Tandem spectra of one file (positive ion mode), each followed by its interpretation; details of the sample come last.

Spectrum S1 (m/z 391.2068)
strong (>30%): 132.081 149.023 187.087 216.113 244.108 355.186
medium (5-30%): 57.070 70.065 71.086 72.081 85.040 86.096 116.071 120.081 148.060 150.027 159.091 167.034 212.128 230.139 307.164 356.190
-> Likely formula C17H30N2O8 ([M+H]+, ion C17H31N2O8+). Likely class: Carboxylic acids and derivatives. This scan alone may not settle the call. Estimated probability 0.86. Observed at 1.6 min.
Candidates for C17H30N2O8 [M+H]+, with the chance of each: CC(C)CC(NCC(=O)C(O)C(O)C(O)CO)C(=O)N1CCCC1C(=O)O (in silico): 0.12; not listed: 0.88
Peak assignments: 57.070 C4H9+; 70.065 C4H8N+; 71.086 C5H11+; 72.081 C4H10N+; 85.040 C3H5N2O+; 86.096 C5H12N+; 116.071 C5H10NO2+; 120.081 C8H10N+; 132.081 C9H10N+; 148.060 C5H10NO4+; 149.023 C8H5O3+; 159.091 C10H11N2+; 167.034 C8H7O4+; 187.087 C11H11N2O+; 212.128 C11H18NO3+; 230.139 C11H20NO4+; 307.164 C16H23N2O4+; 355.186 C17H27N2O6+

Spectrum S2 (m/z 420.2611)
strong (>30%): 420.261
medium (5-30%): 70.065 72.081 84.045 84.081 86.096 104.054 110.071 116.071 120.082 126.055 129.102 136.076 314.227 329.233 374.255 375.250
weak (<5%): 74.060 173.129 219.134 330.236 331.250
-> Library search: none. No confident formula. Losses from the precursor: CH2O2 to 374.255. By mass alone: 116.071 C5H10NO2+, 86.096 C5H12N+, 84.081 C5H10N+, 84.045 C4H6NO+, 74.060 C3H8NO+, 72.081 C4H10N+, 70.065 C4H8N+. Observed at 1.7 min.

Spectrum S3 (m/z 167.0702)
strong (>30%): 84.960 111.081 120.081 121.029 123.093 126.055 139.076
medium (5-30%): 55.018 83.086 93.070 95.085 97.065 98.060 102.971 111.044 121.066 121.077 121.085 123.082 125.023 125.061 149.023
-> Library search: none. No confident formula. Losses from the precursor: CO to 139.076, C3H6 to 125.023, C2H6O to 121.029, C2H2O3 to 93.070. By mass alone: 95.085 C7H11+, 93.070 C7H9+, 55.018 C3H3O+. Observed at 1.6 min.

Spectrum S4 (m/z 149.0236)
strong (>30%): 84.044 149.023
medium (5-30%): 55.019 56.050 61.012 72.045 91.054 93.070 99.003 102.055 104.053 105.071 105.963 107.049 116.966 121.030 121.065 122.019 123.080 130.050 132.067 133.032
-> Best ion formula, uncertain: C8H5O3+. Possibly formed in the source. Much of the strong signal is not assigned to this ion. Observed at 1.6 min.

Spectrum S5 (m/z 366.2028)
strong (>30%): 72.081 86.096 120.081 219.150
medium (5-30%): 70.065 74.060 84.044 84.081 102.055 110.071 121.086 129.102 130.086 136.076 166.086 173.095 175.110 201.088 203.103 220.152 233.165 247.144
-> [M+H]+ of C18H27N3O5; a weak lead is Ser-Leu-Phe, CC(C)CC(NC(=O)C(N)CO)C(=O)NC(Cc1ccccc1)C(=O)O or something close to it. Likely class: Polypeptides. Estimated probability 0.52. Observed at 1.6 min.
Peak assignments: 70.065 C4H8N+; 72.081 C4H10N+; 74.060 C3H8NO+; 84.044 C4H6NO+; 84.081 C5H10N+; 86.096 C5H12N+; 102.055 C4H8NO2+; 110.071 C5H8N3+; 120.081 C8H10N+; 129.102 C6H13N2O+; 130.086 C6H12NO2+; 136.076 C8H10NO+; 166.086 C9H12NO2+; 175.110 C10H13N3+•; 201.088 C8H13N2O4+; 203.103 C8H15N2O4+; 219.150 C13H19N2O+; 233.165 C14H21N2O+; 247.144 C14H19N2O2+

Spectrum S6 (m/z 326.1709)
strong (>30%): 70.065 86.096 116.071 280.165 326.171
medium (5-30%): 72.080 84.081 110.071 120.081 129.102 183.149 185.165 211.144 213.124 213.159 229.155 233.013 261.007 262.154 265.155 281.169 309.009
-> Likely formula C15H23N3O5 ([M+H]+, ion C15H24N3O5+). Estimated probability 0.83. Observed at 1.7 min.
Peak assignments: 70.065 C4H8N+; 72.080 C4H10N+; 84.081 C5H10N+; 86.096 C5H12N+; 110.071 C5H8N3+; 116.071 C5H10NO2+; 120.081 C8H10N+; 129.102 C6H13N2O+; 183.149 C10H19N2O+; 185.165 C10H21N2O+; 211.144 C11H19N2O2+; 213.124 C10H17N2O3+; 213.159 C11H21N2O2+; 229.155 C11H21N2O3+; 262.154 C14H20N3O2+; 265.155 C14H21N2O3+; 280.165 C14H22N3O3+; 326.171 precursor

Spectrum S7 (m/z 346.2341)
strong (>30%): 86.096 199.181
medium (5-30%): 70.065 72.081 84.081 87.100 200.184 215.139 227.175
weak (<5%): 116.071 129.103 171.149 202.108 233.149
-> [M+H]+ of C16H31N3O5; a weak lead is Leu-Leu-Thr, CC(C)CC(N)C(=O)NC(CC(C)C)C(=O)NC(C(=O)O)C(C)O or something close to it. Likely class: Polypeptides. Estimated probability 0.51. Observed at 1.6 min.
Peak assignments: 70.065 C4H8N+; 72.081 C4H10N+; 84.081 C5H10N+; 86.096 C5H12N+; 171.149 C9H19N2O+; 199.181 C11H23N2O+; 202.108 C9H16NO4+; 215.139 C10H19N2O3+; 227.175 C12H23N2O2+

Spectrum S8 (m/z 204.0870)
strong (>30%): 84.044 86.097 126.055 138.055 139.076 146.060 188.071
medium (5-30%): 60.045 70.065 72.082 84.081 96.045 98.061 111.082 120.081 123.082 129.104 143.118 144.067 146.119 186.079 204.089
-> Composition C8H14NO5+; not identified further. Estimated probability 0.91. Observed at 1.7 min.
Peak assignments: 60.045 C2H6NO+; 70.065 C4H8N+; 72.082 C4H10N+; 84.044 C4H6NO+; 84.081 C5H10N+; 86.097 C5H12N+; 96.045 C5H6NO+; 98.061 C5H8NO+; 126.055 C6H8NO2+; 138.055 C7H8NO2+

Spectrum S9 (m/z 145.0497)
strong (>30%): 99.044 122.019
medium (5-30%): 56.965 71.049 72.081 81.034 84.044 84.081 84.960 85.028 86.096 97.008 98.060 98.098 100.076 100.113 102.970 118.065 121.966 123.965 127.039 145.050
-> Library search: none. No confident formula. Losses from the precursor: H2O to 127.039, CH2O2 to 99.044, C2H4O2 to 85.028, C2H2O3 to 71.049. By mass alone: 85.028 C4H5O2+, 84.044 C4H6NO+, 81.034 C5H5O+. Observed at 1.5 min.

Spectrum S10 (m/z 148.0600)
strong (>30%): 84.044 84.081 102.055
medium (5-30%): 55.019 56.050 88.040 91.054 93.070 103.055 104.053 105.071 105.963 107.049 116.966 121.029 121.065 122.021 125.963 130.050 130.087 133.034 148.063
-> C5H9NO4, seen as [M+H]+; assigned to glutamic acid, NC(CCC(=O)O)C(=O)O. Observed at 1.6 min.

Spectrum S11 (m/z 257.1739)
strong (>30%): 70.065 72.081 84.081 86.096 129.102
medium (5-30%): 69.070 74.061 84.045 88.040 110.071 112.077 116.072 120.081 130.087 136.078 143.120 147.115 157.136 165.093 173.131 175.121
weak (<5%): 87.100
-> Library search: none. No confident formula. By mass alone: 120.081 C8H10N+, 86.096 C5H12N+, 84.081 C5H10N+, 72.081 C4H10N+, 70.065 C4H8N+, 69.070 C5H9+. Observed at 1.7 min.

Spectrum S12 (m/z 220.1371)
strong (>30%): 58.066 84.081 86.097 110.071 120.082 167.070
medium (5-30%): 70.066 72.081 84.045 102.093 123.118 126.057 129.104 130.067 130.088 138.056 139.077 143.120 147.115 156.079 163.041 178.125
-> Composition C9H19N2O4+; not identified further. What was isolated is the M+1 isotope of that ion. Observed at 1.7 min.

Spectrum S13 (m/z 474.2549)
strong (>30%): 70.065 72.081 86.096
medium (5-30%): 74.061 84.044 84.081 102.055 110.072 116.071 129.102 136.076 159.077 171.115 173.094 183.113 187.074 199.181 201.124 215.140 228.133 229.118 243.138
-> Best ion formula, uncertain: C20H36N5O8+. Estimated probability 0.51. Observed at 1.7 min.
Peak assignments: 70.065 C4H8N+; 72.081 C4H10N+; 74.061 C3H8NO+; 84.044 C4H6NO+; 84.081 C5H10N+; 86.096 C5H12N+; 102.055 C4H8NO2+; 116.071 C5H10NO2+; 129.102 C6H13N2O+; 136.076 C8H10NO+; 159.077 C6H11N2O3+; 183.113 C9H15N2O2+; 199.181 C11H23N2O+; 201.124 C9H17N2O3+; 215.140 C10H19N2O3+; 228.133 C10H18N3O3+; 229.118 C10H17N2O4+; 243.138 C16H19O2+

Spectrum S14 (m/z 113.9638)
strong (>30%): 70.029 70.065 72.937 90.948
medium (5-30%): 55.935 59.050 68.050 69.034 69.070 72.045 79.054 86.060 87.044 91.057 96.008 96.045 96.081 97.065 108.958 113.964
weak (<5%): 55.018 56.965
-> Likely iron adduct ion: FeC2H4NO+. Estimated probability 0.97. Observed at 1.7 min.

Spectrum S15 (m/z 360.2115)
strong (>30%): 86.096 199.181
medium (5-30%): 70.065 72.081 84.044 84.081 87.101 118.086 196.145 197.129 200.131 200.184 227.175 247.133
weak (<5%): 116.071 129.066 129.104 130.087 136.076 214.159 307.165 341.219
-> [M+H]+ of C16H29N3O6; a weak lead is Leu-Leu-Asp, CC(C)CC(N)C(=O)NC(CC(C)C)C(=O)NC(CC(=O)O)C(=O)O or something close to it. Estimated probability 0.51. Observed at 1.6 min.
Candidates for C16H29N3O6 [M+H]+, with the chance of each: Leu-Leu-Asp, CC(C)CC(N)C(=O)NC(CC(C)C)C(=O)NC(CC(=O)O)C(=O)O: 0.30; Leu-Ile-Asp, CCC(C)C(NC(=O)C(N)CC(C)C)C(=O)NC(CC(=O)O)C(=O)O: 0.07; Ile-Leu-Asp, CCC(C)C(N)C(=O)NC(CC(C)C)C(=O)NC(CC(=O)O)C(=O)O: 0.05; Ile-Ile-Asp, CCC(C)C(N)C(=O)NC(C(=O)NC(CC(=O)O)C(=O)O)C(C)CC: 0.05; not listed: 0.53
Peak assignments: 70.065 C4H8N+; 72.081 C4H10N+; 84.044 C4H6NO+; 84.081 C5H10N+; 86.096 C5H12N+; 118.086 C5H12NO2+; 129.066 C5H9N2O2+; 130.087 C6H12NO2+; 136.076 C8H10NO+; 196.145 C10H18N3O+; 197.129 C10H17N2O2+; 199.181 C11H23N2O+; 227.175 C12H23N2O2+; 247.133 C15H19O3+; 307.165 C16H23N2O4+

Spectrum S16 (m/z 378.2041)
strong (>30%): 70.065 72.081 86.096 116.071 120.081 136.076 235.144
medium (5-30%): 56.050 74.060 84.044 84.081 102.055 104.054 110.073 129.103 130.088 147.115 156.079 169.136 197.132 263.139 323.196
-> [M+H]+ of C19H27N3O5; a weak lead is Val-Tyr-Pro, CC(C)C(N)C(=O)NC(Cc1ccc(O)cc1)C(=O)N1CCCC1C(=O)O or something close to it. Likely class: Carboxylic acids and derivatives. Estimated probability 0.52. Observed at 1.6 min.
Candidates for C19H27N3O5 [M+H]+, with the chance of each: Val-Tyr-Pro, CC(C)C(N)C(=O)NC(Cc1ccc(O)cc1)C(=O)N1CCCC1C(=O)O: 0.25; Tyr-Val-Pro, CC(C)C(NC(=O)C(N)Cc1ccc(O)cc1)C(=O)N1CCCC1C(=O)O: 0.21; not listed: 0.54
Peak assignments: 56.050 C3H6N+; 70.065 C4H8N+; 72.081 C4H10N+; 74.060 C3H8NO+; 84.044 C4H6NO+; 84.081 C5H10N+; 86.096 C5H12N+; 102.055 C4H8NO2+; 116.071 C5H10NO2+; 120.081 C8H10N+; 129.103 C6H13N2O+; 136.076 C8H10NO+; 197.132 C15H17+; 235.144 C13H19N2O2+; 263.139 C14H19N2O3+; 323.196 C17H27N2O4+

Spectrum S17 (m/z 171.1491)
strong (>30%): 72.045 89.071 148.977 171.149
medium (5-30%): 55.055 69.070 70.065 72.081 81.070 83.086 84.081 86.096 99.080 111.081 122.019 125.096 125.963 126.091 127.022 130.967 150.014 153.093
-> Tentatively 3-Cyclohexyl-1,1-dimethylurea, CN(C)C(=O)NC1CCCCC1 (C9H18N2O, [M+H]+). Estimated probability 0.59. Observed at 1.6 min.
Candidates for C9H18N2O [M+H]+, with the chance of each: 3-Cyclohexyl-1,1-dimethylurea, CN(C)C(=O)NC1CCCCC1: 0.59; not listed: 0.41
Peak assignments: 55.055 C4H7+; 69.070 C5H9+; 70.065 C4H8N+; 72.045 C3H6NO+; 72.081 C4H10N+; 81.070 C6H9+; 83.086 C6H11+; 84.081 C5H10N+; 86.096 C5H12N+; 89.071 C3H9N2O+; 99.080 C6H11O+; 111.081 C7H11O+; 125.096 C8H13O+; 126.091 C7H12NO+; 171.149 precursor

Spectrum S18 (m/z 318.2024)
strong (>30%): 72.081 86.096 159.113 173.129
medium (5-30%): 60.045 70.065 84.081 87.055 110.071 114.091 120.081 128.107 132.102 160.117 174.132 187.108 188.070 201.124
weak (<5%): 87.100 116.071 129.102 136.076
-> [M+H]+ of C14H27N3O5; a weak lead is Ser-Val-Leu, CC(C)CC(NC(=O)C(NC(=O)C(N)CO)C(C)C)C(=O)O or something close to it. Likely class: Carboxylic acids and derivatives. Estimated probability 0.52. Observed at 1.7 min.
Candidates for C14H27N3O5 [M+H]+, with the chance of each: Ser-Val-Ile, CCC(C)C(NC(=O)C(NC(=O)C(N)CO)C(C)C)C(=O)O: 0.20; Ser-Val-Leu, CC(C)CC(NC(=O)C(NC(=O)C(N)CO)C(C)C)C(=O)O: 0.15; Ser-Leu-Val, CC(C)CC(NC(=O)C(N)CO)C(=O)NC(C(=O)O)C(C)C: 0.07; not listed: 0.58
Peak assignments: 60.045 C2H6NO+; 70.065 C4H8N+; 72.081 C4H10N+; 84.081 C5H10N+; 86.096 C5H12N+; 87.055 C3H7N2O+; 110.071 C5H8N3+; 114.091 C6H12NO+; 120.081 C8H10N+; 128.107 C7H14NO+; 132.102 C6H14NO2+; 159.113 C7H15N2O2+; 173.129 C8H17N2O2+; 187.108 C8H15N2O3+; 201.124 C9H17N2O3+

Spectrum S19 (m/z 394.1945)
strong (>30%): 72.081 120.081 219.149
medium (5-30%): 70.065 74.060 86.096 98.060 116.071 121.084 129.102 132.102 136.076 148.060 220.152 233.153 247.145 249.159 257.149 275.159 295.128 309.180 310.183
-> [M+H]+ of C19H27N3O6; a weak lead is Val-Phe-Glu, CC(C)C(N)C(=O)NC(Cc1ccccc1)C(=O)NC(CCC(=O)O)C(=O)O or something close to it. Estimated probability 0.55. Observed at 1.5 min.
Candidates for C19H27N3O6 [M+H]+, with the chance of each: Val-Phe-Glu, CC(C)C(N)C(=O)NC(Cc1ccccc1)C(=O)NC(CCC(=O)O)C(=O)O: 0.55; Phe-Val-Glu, CC(C)C(NC(=O)C(N)Cc1ccccc1)C(=O)NC(CCC(=O)O)C(=O)O: 0.04; Val-Glu-Phe, CC(C)C(N)C(=O)NC(CCC(=O)O)C(=O)NC(Cc1ccccc1)C(=O)O: 0.03; not listed: 0.38
Peak assignments: 70.065 C4H8N+; 72.081 C4H10N+; 74.060 C3H8NO+; 86.096 C5H12N+; 98.060 C5H8NO+; 116.071 C5H10NO2+; 120.081 C8H10N+; 129.102 C6H13N2O+; 132.102 C6H14NO2+; 136.076 C8H10NO+; 148.060 C5H10NO4+; 219.149 C13H19N2O+; 247.145 C14H19N2O2+; 249.159 C14H21N2O2+; 257.149 C12H21N2O4+; 275.159 C12H23N2O5+; 295.128 C14H19N2O5+; 309.180 C16H25N2O4+

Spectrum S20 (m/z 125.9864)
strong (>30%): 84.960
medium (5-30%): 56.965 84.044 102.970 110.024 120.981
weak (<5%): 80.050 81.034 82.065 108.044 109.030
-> Likely calcium adduct ion: CaC3H4NO2+. Estimated probability 0.65. Observed at 1.6 min.

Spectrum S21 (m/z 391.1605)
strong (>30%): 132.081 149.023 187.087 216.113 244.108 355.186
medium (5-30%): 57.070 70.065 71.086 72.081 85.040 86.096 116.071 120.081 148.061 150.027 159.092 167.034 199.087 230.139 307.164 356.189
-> [M+H]+ of C18H22N4O6; probably NCC(=O)NC(Cc1c[nH]c2ccccc12)C(=O)NC(CCC(=O)O)C(=O)O or a near isomer. Likely class: Carboxylic acids and derivatives. Estimated probability 0.76. Observed at 1.6 min.
Candidates for C18H22N4O6 [M+H]+, with the chance of each: NCC(=O)NC(Cc1c[nH]c2ccccc12)C(=O)NC(CCC(=O)O)C(=O)O: 0.76; not listed: 0.24
Peak assignments: 57.070 C4H9+; 70.065 C4H8N+; 71.086 C5H11+; 72.081 C4H10N+; 85.040 C3H5N2O+; 86.096 C5H12N+; 116.071 C5H10NO2+; 120.081 C8H10N+; 132.081 C9H10N+; 148.061 C5H10NO4+; 149.023 C8H5O3+; 159.092 C10H11N2+; 167.034 C8H7O4+; 187.087 C11H11N2O+; 199.087 C12H11N2O+; 216.113 C12H14N3O+; 244.108 C13H14N3O2+; 307.164 C16H23N2O4+

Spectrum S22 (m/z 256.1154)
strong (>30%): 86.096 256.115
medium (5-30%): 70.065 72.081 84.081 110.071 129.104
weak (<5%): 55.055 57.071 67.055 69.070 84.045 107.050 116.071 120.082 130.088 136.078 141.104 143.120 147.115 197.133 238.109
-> Tentatively Hopantenic acid, CC(C)(CO)C(O)C(=O)NCCCC(=O)O (C10H19NO5, [M+Na]+). Estimated probability 0.65. Observed at 1.6 min.
Candidates for C10H19NO5 [M+Na]+, with the chance of each: Hopantenic acid, CC(C)(CO)C(O)C(=O)NCCCC(=O)O: 0.65; not listed: 0.35
Peak assignments: 55.055 C4H7+; 57.071 C4H9+; 69.070 C5H9+; 70.065 C4H8N+; 72.081 C4H10N+; 84.045 C4H6NO+; 84.081 C5H10N+; 86.096 C5H12N+; 116.071 C5H10NO2+; 256.115 precursor

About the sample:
Species: Mus musculus
Mass spectrometer: Q-Exactive
Preparation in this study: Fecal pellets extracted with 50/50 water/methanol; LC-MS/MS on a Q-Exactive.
Sample metadata: latitude and longitude as deposited: 32.84 N, 117.26 W; material: feces; dose: 8 weeks; genotype: LDLR knockout; cage: 3; setting: On counter; medium: high-fat diet; treatment: room air control; extract: 50/50 water/methanol; time: collection 16
Study: Mouse Fecal Metabolites
MassIVE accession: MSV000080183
